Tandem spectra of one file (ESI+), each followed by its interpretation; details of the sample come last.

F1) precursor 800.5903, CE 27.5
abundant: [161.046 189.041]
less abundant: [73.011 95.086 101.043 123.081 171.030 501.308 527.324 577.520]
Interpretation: Fragments with one fitting formula: 171.030 C7H7O5+, 123.081 C8H11O+, 95.086 C7H11+. No confident formula. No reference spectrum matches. Eluted at 15.4 min.

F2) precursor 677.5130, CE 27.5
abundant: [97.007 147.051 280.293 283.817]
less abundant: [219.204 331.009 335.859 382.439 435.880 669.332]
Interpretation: Ion formula C39H74KO6+; adduct and structure open. This ion alone may not settle the call. Much of the strong signal is not assigned to this ion. Eluted at 15.4 min.

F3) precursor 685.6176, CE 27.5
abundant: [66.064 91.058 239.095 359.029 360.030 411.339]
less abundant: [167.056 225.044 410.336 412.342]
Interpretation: No confident formula. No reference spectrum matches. Eluted at 15.4 min.

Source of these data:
Sample origin: Homo sapiens
MS platform: Thermo Q Exactive Orbitrap
Run details: time: day 12; method: hexane phase; reversed phase C18; positive mode; treatment: adipogenic differentiation cocktail; strain: TERT-hWA; extract: hexane phase; material: Adipocyte spheroids
Project: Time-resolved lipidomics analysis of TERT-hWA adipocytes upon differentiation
